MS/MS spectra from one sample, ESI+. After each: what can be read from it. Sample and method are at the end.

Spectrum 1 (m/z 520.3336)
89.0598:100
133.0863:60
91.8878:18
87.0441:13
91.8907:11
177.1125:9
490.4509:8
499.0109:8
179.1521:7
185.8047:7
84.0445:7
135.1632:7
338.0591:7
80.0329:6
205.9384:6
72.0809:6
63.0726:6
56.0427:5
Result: Tentatively undecaethylene glycol, OCCOCCOCCOCCOCCOCCOCCOCCOCCOCCOCCO (C22H46O12, [M+NH4]+). Class: Organooxygen compounds. A better scan would help confirm this. Eluted at 2.6 min.
Ranked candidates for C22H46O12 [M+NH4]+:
0.53 undecaethylene glycol, OCCOCCOCCOCCOCCOCCOCCOCCOCCOCCOCCO
0.47 none of these

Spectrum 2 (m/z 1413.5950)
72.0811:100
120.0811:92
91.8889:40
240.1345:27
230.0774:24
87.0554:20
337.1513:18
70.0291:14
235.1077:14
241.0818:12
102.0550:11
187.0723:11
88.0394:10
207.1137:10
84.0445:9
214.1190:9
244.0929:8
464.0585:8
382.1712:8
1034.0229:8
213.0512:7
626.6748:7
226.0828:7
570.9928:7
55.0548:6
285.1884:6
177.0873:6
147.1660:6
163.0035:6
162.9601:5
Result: Small ions: 120.0811 C8H10N+, 102.0550 C4H8NO2+, 87.0554 C3H7N2O+, 72.0811 C4H10N+, 70.0291 C3H4NO+. Possible markers: 120.0811 (phenylalanine immonium). No formula scored well. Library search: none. Eluted at 3.1 min.

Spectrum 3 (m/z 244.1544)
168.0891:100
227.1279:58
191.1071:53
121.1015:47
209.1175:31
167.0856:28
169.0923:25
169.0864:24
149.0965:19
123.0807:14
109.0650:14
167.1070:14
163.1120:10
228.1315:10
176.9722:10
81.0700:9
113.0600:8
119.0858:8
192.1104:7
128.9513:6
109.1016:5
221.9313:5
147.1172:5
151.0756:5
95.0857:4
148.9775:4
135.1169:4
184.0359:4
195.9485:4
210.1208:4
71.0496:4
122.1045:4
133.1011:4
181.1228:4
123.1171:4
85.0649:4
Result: Neutral losses: NH3 to 227.1279, H2O + NH3 to 209.1175. Fragments: 227.1279 C12H19O4+, 209.1175 C12H17O3+, 191.1071 C12H15O2+, 121.1015 C9H13+. Likely formula C12H18O4 ([M+NH4]+, ion C12H22NO4+). Eluted at 3.3 min.

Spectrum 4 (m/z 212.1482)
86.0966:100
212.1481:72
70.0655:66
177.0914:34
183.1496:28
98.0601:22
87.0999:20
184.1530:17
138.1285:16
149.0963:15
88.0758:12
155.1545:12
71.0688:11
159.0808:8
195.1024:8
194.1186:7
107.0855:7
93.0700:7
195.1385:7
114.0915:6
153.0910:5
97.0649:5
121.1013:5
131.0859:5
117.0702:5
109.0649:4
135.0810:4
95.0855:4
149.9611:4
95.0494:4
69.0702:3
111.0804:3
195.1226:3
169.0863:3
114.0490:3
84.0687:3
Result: Neutral losses: CO to 184.1530. Likely formula C11H18N2O2 ([M+H]+, ion C11H19N2O2+). The selected precursor is its M+1 isotope peak. Eluted at 2.4 min.

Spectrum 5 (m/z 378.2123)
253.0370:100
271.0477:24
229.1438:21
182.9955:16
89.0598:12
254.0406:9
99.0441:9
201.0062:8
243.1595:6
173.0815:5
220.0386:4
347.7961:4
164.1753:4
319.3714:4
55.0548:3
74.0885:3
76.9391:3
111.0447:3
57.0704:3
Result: Small ions: 173.0815 C8H13O4+, 99.0441 C5H7O2+, 89.0598 C4H9O2+. No formula scored well. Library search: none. Eluted at 3.9 min.

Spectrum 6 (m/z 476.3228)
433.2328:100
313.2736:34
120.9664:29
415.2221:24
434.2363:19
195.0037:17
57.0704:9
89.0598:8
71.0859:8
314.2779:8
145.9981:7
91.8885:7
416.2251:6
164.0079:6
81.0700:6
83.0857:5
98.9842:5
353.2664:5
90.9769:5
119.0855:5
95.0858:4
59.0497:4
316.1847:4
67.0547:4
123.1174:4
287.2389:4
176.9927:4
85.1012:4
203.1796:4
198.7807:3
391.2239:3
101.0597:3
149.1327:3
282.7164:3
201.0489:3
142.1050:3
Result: Small ions: 89.0598 C4H9O2+, 83.0857 C6H11+, 81.0700 C6H9+, 71.0859 C5H11+, 57.0704 C4H9+. No formula scored well. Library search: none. Eluted at 5.2 min.

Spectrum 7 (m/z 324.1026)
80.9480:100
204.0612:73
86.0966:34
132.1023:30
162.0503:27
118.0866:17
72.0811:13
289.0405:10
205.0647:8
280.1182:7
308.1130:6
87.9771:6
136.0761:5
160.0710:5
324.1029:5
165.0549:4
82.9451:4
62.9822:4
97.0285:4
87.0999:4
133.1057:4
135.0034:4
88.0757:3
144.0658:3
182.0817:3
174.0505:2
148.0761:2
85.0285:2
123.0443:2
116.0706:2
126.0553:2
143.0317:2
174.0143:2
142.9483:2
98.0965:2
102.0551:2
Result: Neutral losses: C6H10O5 to 162.0503. Small ions: 136.0761 C8H10NO+, 132.1023 C6H14NO2+, 118.0866 C5H12NO2+, 86.0966 C5H12N+, 72.0811 C4H10N+. Possible markers: 86.0966 (leucine or isoleucine immonium). No formula scored well. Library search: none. Eluted at 0.3 min.

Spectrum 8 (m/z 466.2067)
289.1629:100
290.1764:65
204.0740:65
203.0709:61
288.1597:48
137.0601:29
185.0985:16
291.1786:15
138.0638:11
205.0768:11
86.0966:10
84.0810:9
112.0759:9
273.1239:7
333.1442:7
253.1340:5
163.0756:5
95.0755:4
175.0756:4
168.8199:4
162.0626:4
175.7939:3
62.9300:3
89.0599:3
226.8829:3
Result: Composition C23H32NO9+; not identified further. A better scan would help confirm this. Eluted at 3.4 min.

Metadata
Sample origin: Homo sapiens
Instrument: Q Exactive
Study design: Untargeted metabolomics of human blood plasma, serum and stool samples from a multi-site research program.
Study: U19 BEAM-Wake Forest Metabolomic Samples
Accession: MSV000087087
